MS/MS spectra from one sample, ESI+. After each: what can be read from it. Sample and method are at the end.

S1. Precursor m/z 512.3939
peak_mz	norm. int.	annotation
85.0306	0.14
125.0606	0.34	C7H9O2+
381.3302	0.13
391.3517	0.35
407.3512	0.65	C26H47O3+
417.3279	0.36
421.3676	0.21	C27H49O3+
435.3421	0.46
495.3708	0.32	C29H51O6+
512.3941	1.00	C29H54NO6+ (precursor)
Annotation: Ion C29H54NO6+, likely [M+NH4]+ of C29H50O6; structure open. This scan alone may not settle the call. Estimated probability 0.88. Observed at 5.0 min.

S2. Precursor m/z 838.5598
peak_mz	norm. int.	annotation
336.2061	0.11
337.2730	1.00	C21H37O3+
339.2901	0.19	C21H39O3+
385.2744	0.16	C25H37O3+
387.2891	0.50	C25H39O3+
615.5104	0.14	C36H72O5P+
653.5480	0.19
803.5229	0.26	C46H76O9P+
803.6017	0.12
821.5237	0.39
Annotation: Ion formula probably C46H81NO10P+. This ion alone may not settle the call. Estimated probability 0.67. Observed at 5.1 min.

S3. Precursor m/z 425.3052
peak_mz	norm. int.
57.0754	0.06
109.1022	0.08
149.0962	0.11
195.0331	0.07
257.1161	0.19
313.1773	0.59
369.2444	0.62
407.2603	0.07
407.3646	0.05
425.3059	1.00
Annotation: Ion formula probably C28H41O3+. This scan alone may not settle the call. Observed at 5.1 min.

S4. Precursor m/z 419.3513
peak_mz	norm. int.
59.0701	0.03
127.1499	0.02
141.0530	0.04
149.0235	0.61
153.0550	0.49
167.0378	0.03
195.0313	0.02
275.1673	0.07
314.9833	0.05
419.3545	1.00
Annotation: Ion formula probably C27H47O3+. This scan alone may not settle the call. Observed at 5.2 min.

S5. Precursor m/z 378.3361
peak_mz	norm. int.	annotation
81.0733	0.08
107.0876	0.07
121.1013	0.18	C9H13+
131.0858	0.08	C10H11+
133.1014	0.10	C10H13+
135.1180	0.10	C10H15+
297.2545	0.07
315.2698	0.14	C22H35O+
361.3112	1.00	C24H41O2+
378.3342	0.47	C24H44NO2+ (precursor)
Annotation: Tentatively the lipid FA 22:4 ethyl ester (C24H40O2, [M+NH4]+). Estimated probability 0.67. Observed at 5.2 min.

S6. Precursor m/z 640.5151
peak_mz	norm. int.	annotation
195.0359	0.05
293.2117	0.33	C18H29O3+
313.2738	0.32	C19H37O3+
367.2490	0.29	C21H35O5+
465.3672	0.06
567.2501	0.06
605.4764	1.00	C37H65O6+
623.3108	0.10
623.4870	0.11	C37H67O7+
640.5122	0.32	C37H70NO7+ (precursor)
Annotation: Ion C37H70NO7+, likely [M+NH4]+ of C37H66O7; structure open. Estimated probability 0.77. Observed at 5.2 min.

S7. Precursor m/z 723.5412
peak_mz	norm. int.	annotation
146.9810	0.01
500.4789	0.01
540.4749	0.20	C34H63NNaO2+
664.4663	0.28	C36H68NNaO6P+
721.2814	0.01
723.5402	1.00	C39H77N2NaO6P+ (precursor)
Annotation: Tentatively the lipid SM 34:2;O2 (C39H77N2O6P, [M+Na]+). Estimated probability 0.55. Observed at 5.2 min.

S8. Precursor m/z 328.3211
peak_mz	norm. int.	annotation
69.0724	0.03
135.1163	0.13	C10H15+
139.1247	0.05
149.1319	0.07	C11H17+
163.1483	0.04	C12H19+
169.1612	0.04
247.2430	0.20	C18H31+
265.2519	0.32	C18H33O+
311.2948	1.00	C20H39O2+
328.3198	0.21	C20H42NO2+ (precursor)
Annotation: Likely the lipid FA 18:1 ethyl ester (C20H38O2, [M+NH4]+). Estimated probability 0.72. Observed at 5.3 min.

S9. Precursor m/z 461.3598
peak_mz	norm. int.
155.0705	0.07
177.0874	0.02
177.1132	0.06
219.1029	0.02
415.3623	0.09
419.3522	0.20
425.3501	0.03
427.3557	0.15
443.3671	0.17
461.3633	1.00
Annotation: Neutral losses: C2H2O to 419.3522. Fragments with one fitting formula: 155.0705 C8H11O3+. Observed at 5.3 min.

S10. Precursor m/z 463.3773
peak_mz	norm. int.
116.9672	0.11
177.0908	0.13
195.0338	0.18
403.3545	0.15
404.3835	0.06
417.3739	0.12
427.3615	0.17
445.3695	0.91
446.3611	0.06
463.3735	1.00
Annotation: Candidate ion formulas, none certain: C29H51O4+ 0.92. The first would be C29H50O4 as [M+H]+. Assuming C29H51O4+: assigned ions: 445.3695 C29H49O3+, 417.3739 C28H49O2+, 177.0908 C11H13O2+. Neutral losses: H2O to 445.3695, CH2O2 to 417.3739. Observed at 5.3 min.

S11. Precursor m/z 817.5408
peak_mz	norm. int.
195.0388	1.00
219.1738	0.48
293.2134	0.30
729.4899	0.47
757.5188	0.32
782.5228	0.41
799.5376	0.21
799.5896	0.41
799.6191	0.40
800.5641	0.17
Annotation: Ion formula probably C48H73N4O7+. This scan alone may not settle the call. Observed at 5.3 min.

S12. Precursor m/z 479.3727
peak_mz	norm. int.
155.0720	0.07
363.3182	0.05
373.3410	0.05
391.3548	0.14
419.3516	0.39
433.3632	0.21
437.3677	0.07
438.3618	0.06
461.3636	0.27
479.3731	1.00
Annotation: Ion formula probably C29H51O5+. This scan alone may not settle the call. Observed at 5.4 min.

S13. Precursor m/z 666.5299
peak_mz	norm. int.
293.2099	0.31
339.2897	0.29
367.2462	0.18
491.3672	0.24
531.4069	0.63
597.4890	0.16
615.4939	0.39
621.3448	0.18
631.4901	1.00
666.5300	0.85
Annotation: Ion formula probably C39H72NO7+. This scan alone may not settle the call. Observed at 5.4 min.

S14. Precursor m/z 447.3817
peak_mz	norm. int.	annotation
141.1652	0.05
149.0241	0.16
165.0916	0.21	C10H13O2+
181.0481	0.05
195.0349	0.05
401.3412	0.05	C27H45O2+
419.3461	0.06
429.3347	0.06
429.3731	0.54	C29H49O2+
447.3815	1.00	C29H51O3+ (precursor)
Annotation: Ion C29H51O3+, likely [M+H]+ of C29H50O3; structure open. This scan alone may not settle the call. Estimated probability 0.81. Observed at 5.4 min.
Possible structures for C29H50O3 [M+H]+ (probability): Tocopherylquinone, CC1=C(C)C(=O)C(CCC(C)(O)CCCC(C)CCCC(C)CCCC(C)C)=C(C)C1=O, p=45% | Cc1c(O)c(C)c2c(c1CO)OC(C)(CCCC(C)CCCC(C)CCCC(C)C)CC2, p=7% | Cc1c(C)c2c(c(C)c1O)CCC(C)(CCCC(C)CCCC(C)CCCC(C)(C)O)O2, p=5% | 13-hydroxy-alpha-tocopherol, Cc1c(C)c2c(c(C)c1O)CCC(C)(CCCC(C)CCCC(C)CCCC(C)CO)O2, p=3% | something else, p=40%

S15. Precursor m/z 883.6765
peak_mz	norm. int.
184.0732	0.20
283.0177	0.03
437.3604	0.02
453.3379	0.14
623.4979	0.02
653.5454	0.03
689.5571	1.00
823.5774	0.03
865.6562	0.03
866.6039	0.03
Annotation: The ion is C56H92NaO6+. This ion alone may not settle the call. Observed at 5.4 min.

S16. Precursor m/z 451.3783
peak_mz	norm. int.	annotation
151.0752	0.20	C9H11O2+
165.0909	0.20	C10H13O2+
177.0910	0.23	C11H13O2+
293.2123	0.13	C18H29O3+
307.2272	0.12	C19H31O3+
321.2447	0.12	C20H33O3+
373.3093	0.13	C25H41O2+
391.3185	0.28
409.3294	0.53
451.3788	1.00	C28H51O4+ (precursor)
Annotation: Ion formula probably C28H51O4+. This scan alone may not settle the call. Estimated probability 0.76. Observed at 5.5 min.

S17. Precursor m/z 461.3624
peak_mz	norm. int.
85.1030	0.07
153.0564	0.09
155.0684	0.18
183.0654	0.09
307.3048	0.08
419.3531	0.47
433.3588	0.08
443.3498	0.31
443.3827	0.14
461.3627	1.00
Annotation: The ion is C29H49O4+. This scan alone may not settle the call. Observed at 5.7 min.

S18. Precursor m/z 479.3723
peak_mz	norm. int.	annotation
125.0610	0.11
155.0711	0.22	C8H11O3+
173.0810	0.12	C8H13O4+
363.3294	0.14
391.3553	0.19
419.3508	0.35	C27H47O3+
433.3688	0.16	C28H49O3+
437.3645	0.10	C27H49O4+
461.3595	0.21
479.3741	1.00	C29H51O5+ (precursor)
Annotation: Ion formula probably C29H51O5+. This ion alone may not settle the call. Estimated probability 0.82. Observed at 5.7 min.

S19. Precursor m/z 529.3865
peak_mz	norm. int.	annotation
229.1793	0.05	C13H25O3+
230.1823	0.05
231.1857	0.03
337.2824	0.03
339.2770	0.03
340.2863	0.09
469.3667	1.00	C29H50NaO3+
494.4212	0.14
512.3014	0.05
529.3856	0.41	C31H54NaO5+ (precursor)
Annotation: Ion formula probably C31H54NaO5+. This scan alone may not settle the call. Estimated probability 0.69. Observed at 5.7 min.

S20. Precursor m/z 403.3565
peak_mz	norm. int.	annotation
85.1025	0.06
109.0629	0.07
137.0591	0.42	C8H9O2+
175.1095	0.05
207.1364	0.08
221.1525	0.06
345.3152	0.11	C24H41O+
385.3280	0.04
385.3533	0.15
403.3566	1.00	C27H47O2+ (precursor)
Annotation: Tentatively delta-Tocopherol, Cc1cc(O)cc2c1OC(C)(CCCC(C)CCCC(C)CCCC(C)C)CC2 or a related isomer (C27H46O2, [M+H]+). This scan alone may not settle the call. Estimated probability 0.56. Observed at 5.7 min.
Possible structures for C27H46O2 [M+H]+ (probability): delta-Tocopherol, Cc1cc(O)cc2c1OC(C)(CCCC(C)CCCC(C)CCCC(C)C)CC2, p=38% | CC1=CC(=O)C=C(CCC(C)CCCC(C)CCCC(C)CCCC(C)C)C1=O (in silico), p=5% | CC(=CCc1cc(O)c(C)cc1O)CCCC(C)CCCC(C)CCCC(C)C, p=3% | Cc1c(O)ccc2c1CCC(C)(CCCC(C)CCCC(C)CCCC(C)C)O2, p=3% | Cc1cc(O)cc2c1OC(C)C(CCCC(C)CCCC(C)CCCC(C)C)C2, p=3% | something else, p=48%

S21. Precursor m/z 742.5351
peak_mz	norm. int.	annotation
203.1794	0.01
269.2288	0.02
313.2735	0.10	C19H37O3+
421.2742	0.02
573.4905	0.02
599.5026	1.00	C39H67O4+
601.5161	0.18
683.4559	0.02
725.5127	0.11	C41H74O8P+
742.5358	0.58	C41H77NO8P+ (precursor)
Annotation: Tentatively CCCCCC=CCC=CCC=CCC=CCCCC(=O)OC(COC(=O)CCCCCCCCCCCCCCC)COP(=O)(O)OCC or a related isomer (C41H73O8P, [M+NH4]+). Estimated probability 0.52. Observed at 5.8 min.
Possible structures for C41H73O8P [M+NH4]+ (probability): CCCCCC=CCC=CCC=CCC=CCCCC(=O)OC(COC(=O)CCCCCCCCCCCCCCC)COP(=O)(O)OCC, p=52% | CCCCCC=CCC=CCC=CCC=CCCCC(=O)OCC(COP(=O)(O)OCC)OC(=O)CCCCCCCCCCCCCCC (in silico), p=3% | something else, p=45%

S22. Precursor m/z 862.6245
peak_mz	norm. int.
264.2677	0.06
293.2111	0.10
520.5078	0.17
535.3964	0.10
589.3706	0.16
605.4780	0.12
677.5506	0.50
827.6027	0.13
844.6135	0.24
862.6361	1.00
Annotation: The ion is C46H88NO13+. This scan alone may not settle the call. Observed at 5.9 min.

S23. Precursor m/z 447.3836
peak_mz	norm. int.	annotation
135.0813	0.09	C9H11O+
163.0766	0.09	C10H11O2+
165.0903	0.32	C10H13O2+
181.0868	0.03	C10H13O3+
183.0411	0.02
233.1517	0.03
253.0982	0.02
383.3711	0.04
429.3741	0.35	C29H49O2+
447.3833	1.00	C29H51O3+ (precursor)
Annotation: Ion formula probably C29H51O3+. This ion alone may not settle the call. Estimated probability 0.68. Observed at 5.9 min.

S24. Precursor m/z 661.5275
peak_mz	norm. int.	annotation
264.2679	0.11	C18H34N+
280.2628	0.05	C18H34NO+
502.4976	0.32	C34H64NO+
520.5075	1.00	C34H66NO2+
600.4751	0.05	C34H67NO5P+
643.5159	0.11	C36H72N2O5P+
661.5262	0.55	C36H74N2O6P+ (precursor)
Annotation: Likely the lipid PE-Cer 34:1;O2 (C36H73N2O6P, [M+H]+). Estimated probability 0.73. Observed at 5.9 min.

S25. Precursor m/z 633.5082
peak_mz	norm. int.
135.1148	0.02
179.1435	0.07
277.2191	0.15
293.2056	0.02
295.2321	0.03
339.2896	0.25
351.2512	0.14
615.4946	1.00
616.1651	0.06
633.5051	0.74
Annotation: Candidate ion formulas, none certain: C37H70NaO6+ 0.08. Observed at 6.0 min.

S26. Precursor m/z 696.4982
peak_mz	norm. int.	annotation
119.0854	0.02
197.1166	0.02	C11H17O3+
203.1796	0.03	C15H23+
269.2277	0.02	C20H29+
336.2295	0.15	C16H35NO4P+
361.2747	0.42	C23H37O3+
555.4739	0.09
555.4964	0.02
678.4776	0.03
696.4971	1.00	C39H71NO7P+ (precursor)
Annotation: Tentatively the lipid PE O-34:5 (C39H70NO7P, [M+H]+). Estimated probability 0.53. Observed at 6.0 min.

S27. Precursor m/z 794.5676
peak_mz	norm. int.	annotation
184.0733	0.16	C5H15NO4P+
293.2113	0.07	C18H29O3+
467.3728	0.11	C28H51O5+
521.3477	0.18
599.5034	0.03	C39H67O4+
605.4752	0.12
605.5471	0.01
759.5753	0.02
777.5904	0.03
794.5748	1.00	C45H81NO8P+ (precursor)
Annotation: The ion is C45H81NO8P+. Estimated probability 0.96. Observed at 6.0 min.

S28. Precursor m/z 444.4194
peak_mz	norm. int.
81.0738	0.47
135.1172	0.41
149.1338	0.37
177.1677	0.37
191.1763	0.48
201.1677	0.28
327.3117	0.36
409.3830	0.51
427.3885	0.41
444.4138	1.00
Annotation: Neutral losses: H2O + NH3 to 409.3830. Fragments with one fitting formula: 135.1172 C10H15+. Observed at 6.1 min.

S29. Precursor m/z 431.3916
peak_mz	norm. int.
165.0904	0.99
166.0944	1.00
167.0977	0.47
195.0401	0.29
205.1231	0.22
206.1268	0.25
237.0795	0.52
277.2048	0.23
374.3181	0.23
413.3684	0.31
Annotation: Unknown. Observed at 6.2 min.

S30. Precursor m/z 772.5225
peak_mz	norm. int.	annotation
184.0700	0.04
385.2739	0.27
388.2598	0.13	C20H39NO4P+
412.2582	0.04
575.4957	0.04
581.5419	0.04
629.5340	0.07
631.5046	0.07
754.5099	0.05
772.5261	1.00	C45H75NO7P+ (precursor)
Annotation: Ion formula probably C45H75NO7P+. Estimated probability 0.76. Observed at 6.3 min.

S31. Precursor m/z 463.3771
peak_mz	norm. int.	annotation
109.1009	0.12	C8H13+
139.0788	0.10
165.0933	0.10
167.0715	0.15	C9H11O3+
177.0924	0.45
399.3548	0.11
417.3730	0.29	C28H49O2+
427.3613	0.30
445.3678	1.00	C29H49O3+
463.3795	0.79	C29H51O4+ (precursor)
Annotation: Ion formula probably C29H51O4+. This ion alone may not settle the call. Estimated probability 0.58. Observed at 6.3 min.

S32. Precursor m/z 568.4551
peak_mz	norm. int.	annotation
57.0721	0.03
127.1146	0.06
135.1171	0.02
263.2369	0.16	C18H31O+
271.1895	0.33	C15H27O4+
379.2849	0.66	C23H39O4+
407.3145	0.34	C25H43O4+
463.3807	0.44	C29H51O4+
491.4073	0.11
568.4573	1.00	C33H62NO6+ (precursor)
Annotation: Ion formula probably C33H62NO6+. Observed at 6.3 min.

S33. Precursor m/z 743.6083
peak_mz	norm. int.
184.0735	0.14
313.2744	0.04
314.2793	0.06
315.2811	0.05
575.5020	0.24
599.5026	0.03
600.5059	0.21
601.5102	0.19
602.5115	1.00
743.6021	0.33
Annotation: Ion formula probably C42H84N2O6P+. This scan alone may not settle the call. Observed at 6.3 min.

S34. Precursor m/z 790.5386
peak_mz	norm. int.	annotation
125.0004	0.01
184.0737	0.14	C5H15NO4P+
265.2521	0.01
339.2914	0.02
352.2864	0.01
604.5381	0.01
605.5491	1.00	C39H73O4+
649.5185	0.75
784.5830	0.06
Annotation: Ion formula probably C45H77NO8P+. Class: Glycerophospholipids. Estimated probability 0.89. Observed at 6.3 min.

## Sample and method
Study organism: Homo sapiens/Rattus norvegicus
Sample: method: QTOF positive mode
Project: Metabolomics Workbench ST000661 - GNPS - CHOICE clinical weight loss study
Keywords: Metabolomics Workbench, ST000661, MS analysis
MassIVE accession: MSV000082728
